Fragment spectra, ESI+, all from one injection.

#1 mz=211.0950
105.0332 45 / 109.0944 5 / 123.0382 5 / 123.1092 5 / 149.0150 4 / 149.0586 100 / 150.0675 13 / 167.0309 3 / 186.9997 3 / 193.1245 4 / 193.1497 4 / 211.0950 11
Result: [M+H]+ of C11H14O4, probably 2-(2-Hydroxyethoxy)ethyl benzoate, O=C(OCCOCCO)c1ccccc1. Likely class: Benzene and substituted derivatives. Observed at 121 s.
Annotated peaks: m/z 105.0332 C7H5O+ benzoyl; m/z 149.0586 C9H9O2+ (*CCOC(=O)c1ccccc1); m/z 211.0950 precursor
Possible structures for C11H14O4 [M+H]+ (probability): 2-(2-Hydroxyethoxy)ethyl benzoate, O=C(OCCOCCO)c1ccccc1: 74%; none of these: 26%

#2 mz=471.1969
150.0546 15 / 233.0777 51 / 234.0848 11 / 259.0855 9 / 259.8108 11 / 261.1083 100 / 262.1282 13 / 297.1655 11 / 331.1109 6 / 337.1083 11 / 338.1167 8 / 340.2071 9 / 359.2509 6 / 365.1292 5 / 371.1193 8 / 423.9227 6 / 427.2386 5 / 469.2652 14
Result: C24H32NaO8+; most likely C24H32O8 as [M+Na]+. No structure assigned. A better scan would help confirm this. Observed at 106 s.
Annotated peaks: m/z 233.0777 C11H14NaO4+; m/z 261.1083 C13H18NaO4+; m/z 337.1083 C18H18NaO5+ loss of C6H14O3

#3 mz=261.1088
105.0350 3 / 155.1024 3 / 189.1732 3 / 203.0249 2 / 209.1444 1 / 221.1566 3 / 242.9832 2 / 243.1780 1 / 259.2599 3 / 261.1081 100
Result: The ion is C13H18NaO4+. This ion alone may not settle the call. Observed at 85 s.

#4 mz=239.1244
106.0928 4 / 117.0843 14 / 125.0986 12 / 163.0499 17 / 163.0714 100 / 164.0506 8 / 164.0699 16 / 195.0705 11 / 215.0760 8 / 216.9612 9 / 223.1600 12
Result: Tentative composition C13H19O4+. A better scan would help confirm this. Some main peaks are unassigned, so the spectrum may be mixed. Observed at 58 s.

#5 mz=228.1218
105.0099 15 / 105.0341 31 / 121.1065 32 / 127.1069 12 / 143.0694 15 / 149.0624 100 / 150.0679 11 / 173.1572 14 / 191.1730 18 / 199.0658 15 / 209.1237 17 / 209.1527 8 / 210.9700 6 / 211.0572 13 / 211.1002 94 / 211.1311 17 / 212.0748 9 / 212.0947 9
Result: The ion is C11H18NO4+. A better scan would help confirm this. Some main peaks are unassigned, so the spectrum may be mixed. Observed at 64 s.

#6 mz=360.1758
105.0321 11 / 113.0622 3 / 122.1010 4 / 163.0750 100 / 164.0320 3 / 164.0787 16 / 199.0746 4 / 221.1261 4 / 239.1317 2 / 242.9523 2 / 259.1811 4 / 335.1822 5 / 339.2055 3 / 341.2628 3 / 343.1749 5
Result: [M+NH4]+ of C20H22O5; best candidate, uncertain: Di(propylene glycol) dibenzoate, CC(COCC(C)OC(=O)c1ccccc1)OC(=O)c1ccccc1. Observed at 55 s.
Annotated peaks: m/z 105.0321 C7H5O+; m/z 163.0750 C10H11O2+ loss of C10H15NO3
Possible structures for C20H22O5 [M+NH4]+ (probability): Di(propylene glycol) dibenzoate, CC(COCC(C)OC(=O)c1ccccc1)OC(=O)c1ccccc1: 61%; 2-(2-benzoyloxypropoxy)propyl benzoate, CC(COC(=O)c1ccccc1)OCC(C)OC(=O)c1ccccc1: 14%; 2-(1-benzoyloxypropan-2-yloxy)propyl benzoate, CC(COC(=O)c1ccccc1)OC(C)COC(=O)c1ccccc1: 6%; 3-(3-benzoyloxypropoxy)propyl benzoate, O=C(OCCCOCCCOC(=O)c1ccccc1)c1ccccc1: 4%; none of these: 15%

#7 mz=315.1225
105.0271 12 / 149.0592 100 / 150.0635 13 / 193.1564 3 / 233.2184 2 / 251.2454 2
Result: [M+H]+ of C18H18O5; probably Diethylene glycol dibenzoate, O=C(OCCOCCOC(=O)c1ccccc1)c1ccccc1 or a near isomer. Observed at 118 s.
Annotated peaks: m/z 149.0592 C9H9O2+ loss of C9H10O3
Possible structures for C18H18O5 [M+H]+ (probability): Diethylene glycol dibenzoate, O=C(OCCOCCOC(=O)c1ccccc1)c1ccccc1: 44%; none of these: 56%

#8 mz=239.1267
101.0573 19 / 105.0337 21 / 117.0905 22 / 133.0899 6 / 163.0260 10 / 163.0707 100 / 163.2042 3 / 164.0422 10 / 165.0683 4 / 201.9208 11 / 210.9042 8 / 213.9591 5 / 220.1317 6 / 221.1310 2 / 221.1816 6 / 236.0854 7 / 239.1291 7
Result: The ion is C13H19O4+. A better scan would help confirm this. Some main peaks are unassigned, so the spectrum may be mixed. Observed at 94 s.

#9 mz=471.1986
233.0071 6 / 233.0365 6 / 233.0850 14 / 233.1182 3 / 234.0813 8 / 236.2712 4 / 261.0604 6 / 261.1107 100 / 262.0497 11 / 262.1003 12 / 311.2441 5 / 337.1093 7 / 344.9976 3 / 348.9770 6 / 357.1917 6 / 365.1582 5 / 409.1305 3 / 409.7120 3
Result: C24H32NaO8+; most likely C24H32O8 as [M+Na]+. No structure assigned. A better scan would help confirm this. Observed at 64 s.

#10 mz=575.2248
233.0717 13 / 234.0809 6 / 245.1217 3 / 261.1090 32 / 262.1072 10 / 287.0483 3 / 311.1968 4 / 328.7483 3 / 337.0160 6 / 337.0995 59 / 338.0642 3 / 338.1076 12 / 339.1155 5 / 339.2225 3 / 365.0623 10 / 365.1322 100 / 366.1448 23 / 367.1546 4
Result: C31H36NaO9+; most likely C31H36O9 as [M+Na]+. No structure assigned. Observed at 55 s.
Annotated peaks: m/z 261.1090 C13H18NaO4+; m/z 311.1968 C19H28NaO2+; m/z 365.1322 C20H22NaO5+

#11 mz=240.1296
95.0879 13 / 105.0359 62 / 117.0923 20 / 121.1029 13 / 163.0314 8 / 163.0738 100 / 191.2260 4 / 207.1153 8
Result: C13H19O4+; most likely C13H18O4 as [M+H]+. No structure assigned. What was isolated is the M+1 isotope of that ion. Observed at 69 s.

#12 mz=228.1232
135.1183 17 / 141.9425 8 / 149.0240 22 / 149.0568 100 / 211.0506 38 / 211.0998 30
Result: The ion is C11H18NO4+. A better scan would help confirm this. Some main peaks are unassigned, so the spectrum may be mixed. Observed at 109 s.

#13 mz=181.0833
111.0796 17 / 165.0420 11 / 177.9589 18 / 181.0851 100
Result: Tentative composition C10H13O3+. A better scan would help confirm this. Observed at 66 s.

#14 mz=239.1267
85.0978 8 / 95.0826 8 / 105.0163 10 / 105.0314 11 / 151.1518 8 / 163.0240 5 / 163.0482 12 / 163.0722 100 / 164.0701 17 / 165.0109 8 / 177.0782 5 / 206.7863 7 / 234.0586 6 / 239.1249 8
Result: The ion is C13H19O4+. A better scan would help confirm this. Some main peaks are unassigned, so the spectrum may be mixed. Observed at 126 s.

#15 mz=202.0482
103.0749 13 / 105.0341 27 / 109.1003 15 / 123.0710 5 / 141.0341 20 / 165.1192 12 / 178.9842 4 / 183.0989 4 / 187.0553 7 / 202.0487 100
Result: The ion is C9H9NNaO3+. This ion alone may not settle the call. Observed at 113 s.

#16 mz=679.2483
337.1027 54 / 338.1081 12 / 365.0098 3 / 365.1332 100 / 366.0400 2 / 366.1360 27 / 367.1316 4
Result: Tentative composition C35H35N8O5S+. A better scan would help confirm this. Observed at 124 s.
Possible structures for C35H34N8O5S [M+H]+ (probability): [C-]#[N+]C(=Cc1cc2c(s1)-c1ccc(N(C)CCOC(=O)NCc3ccc(COc4nc(N)nc5nc[nH]c45)cc3)cc1C2(C)C)C(=O)OC: 21%; COC(=O)C(C#N)=Cc1cc2c(s1)-c1ccc(N(C)CCOC(=O)NCc3ccc(COc4nc(N)nc5nc[nH]c45)cc3)cc1C2(C)C: 6%; none of these: 73%

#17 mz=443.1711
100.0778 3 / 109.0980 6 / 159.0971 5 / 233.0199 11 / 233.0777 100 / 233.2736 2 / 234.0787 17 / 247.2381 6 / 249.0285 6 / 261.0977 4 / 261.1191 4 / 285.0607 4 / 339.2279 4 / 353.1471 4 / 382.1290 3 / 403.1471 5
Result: Tentative composition C22H28NaO8+. A better scan would help confirm this. Observed at 62 s.
Annotated peaks: m/z 233.0777 C11H14NaO4+

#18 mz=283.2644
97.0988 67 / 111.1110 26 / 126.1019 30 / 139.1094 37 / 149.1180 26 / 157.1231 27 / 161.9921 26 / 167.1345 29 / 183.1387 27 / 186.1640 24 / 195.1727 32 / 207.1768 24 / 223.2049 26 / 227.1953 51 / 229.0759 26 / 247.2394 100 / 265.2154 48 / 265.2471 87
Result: Tentative composition C18H35O2+. A better scan would help confirm this. Some main peaks are unassigned, so the spectrum may be mixed. Observed at 102 s.

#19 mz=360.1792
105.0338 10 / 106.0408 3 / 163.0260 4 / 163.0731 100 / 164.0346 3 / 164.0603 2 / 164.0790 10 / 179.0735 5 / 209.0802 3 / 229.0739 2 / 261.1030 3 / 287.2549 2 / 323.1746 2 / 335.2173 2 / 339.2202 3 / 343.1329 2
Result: The ion is C20H26NO5+. A better scan would help confirm this. Some main peaks are unassigned, so the spectrum may be mixed. Observed at 91 s.

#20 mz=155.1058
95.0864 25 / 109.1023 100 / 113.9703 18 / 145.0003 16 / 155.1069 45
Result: C9H15O2+; most likely C9H14O2 as [M+H]+. No structure assigned. Observed at 103 s.
Annotated peaks: m/z 95.0864 C7H11+ loss of C2H4O2; m/z 109.1023 C8H13+ loss of CH2O2; m/z 155.1069 precursor
Possible structures for C9H14O2 [M+H]+ (probability): 1,3,4-trimethylcyclopent-3-ene-1-carboxylic acid, CC1=C(C)CC(C)(C(=O)O)C1: 8%; Boschnialactone, CC1CCC2CC(=O)OCC12: 5%; 5-methyl-3a,4,5,6,7,7a-hexahydro-3H-1-benzofuran-2-one, CC1CCC2OC(=O)CC2C1: 4%; none of these: 83%

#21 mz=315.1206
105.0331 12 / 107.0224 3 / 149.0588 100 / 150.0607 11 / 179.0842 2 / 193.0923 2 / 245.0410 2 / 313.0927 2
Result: [M+H]+ of C18H18O5; best candidate, uncertain: Diethylene glycol dibenzoate, O=C(OCCOCCOC(=O)c1ccccc1)c1ccccc1. A better scan would help confirm this. Observed at 83 s.
Annotated peaks: m/z 105.0331 C7H5O+; m/z 149.0588 C9H9O2+ loss of C9H10O3
Possible structures for C18H18O5 [M+H]+ (probability): Diethylene glycol dibenzoate, O=C(OCCOCCOC(=O)c1ccccc1)c1ccccc1: 63%; none of these: 37%

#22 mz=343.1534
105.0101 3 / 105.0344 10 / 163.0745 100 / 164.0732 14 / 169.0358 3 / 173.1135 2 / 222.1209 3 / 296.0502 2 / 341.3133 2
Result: [M+H]+ of C20H22O5; best candidate, uncertain: Di(propylene glycol) dibenzoate, CC(COCC(C)OC(=O)c1ccccc1)OC(=O)c1ccccc1. A better scan would help confirm this. Observed at 88 s.
Annotated peaks: m/z 105.0344 C7H5O+; m/z 163.0745 C10H11O2+ loss of C10H12O3
Possible structures for C20H22O5 [M+H]+ (probability): Di(propylene glycol) dibenzoate, CC(COCC(C)OC(=O)c1ccccc1)OC(=O)c1ccccc1: 50%; 2-(2-benzoyloxypropoxy)propyl benzoate, CC(COC(=O)c1ccccc1)OCC(C)OC(=O)c1ccccc1: 6%; 3-(3-benzoyloxypropoxy)propyl benzoate, O=C(OCCCOCCCOC(=O)c1ccccc1)c1ccccc1: 5%; none of these: 39%

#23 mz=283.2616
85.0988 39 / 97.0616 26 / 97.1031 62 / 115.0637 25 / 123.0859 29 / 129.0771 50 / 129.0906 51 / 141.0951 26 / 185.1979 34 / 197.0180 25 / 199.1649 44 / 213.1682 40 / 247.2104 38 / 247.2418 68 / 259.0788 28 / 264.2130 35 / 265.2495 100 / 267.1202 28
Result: Tentative composition C18H35O2+. Some main peaks are unassigned, so the spectrum may be mixed. Observed at 63 s.

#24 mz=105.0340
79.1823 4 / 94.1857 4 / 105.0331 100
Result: Tentative composition C7H5O+. Possibly formed in the source. Observed at 58 s.

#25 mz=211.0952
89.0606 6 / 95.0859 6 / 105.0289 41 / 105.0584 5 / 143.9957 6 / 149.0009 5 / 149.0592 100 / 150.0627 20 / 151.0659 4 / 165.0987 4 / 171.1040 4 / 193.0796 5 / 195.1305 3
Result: [M+H]+ of C11H14O4, probably 2-(2-Hydroxyethoxy)ethyl benzoate, O=C(OCCOCCO)c1ccccc1. Likely class: Benzene and substituted derivatives. A better scan would help confirm this. Observed at 85 s.
Annotated peaks: m/z 89.0606 C4H9O2+ (*CCOCCO); m/z 95.0859 C7H11+ loss of C4H4O4; m/z 149.0592 C9H9O2+ (*CCOC(=O)c1ccccc1)
Possible structures for C11H14O4 [M+H]+ (probability): 2-(2-Hydroxyethoxy)ethyl benzoate, O=C(OCCOCCO)c1ccccc1: 76%; none of these: 24%

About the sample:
Instrument: maXis
Run type: blank
Method: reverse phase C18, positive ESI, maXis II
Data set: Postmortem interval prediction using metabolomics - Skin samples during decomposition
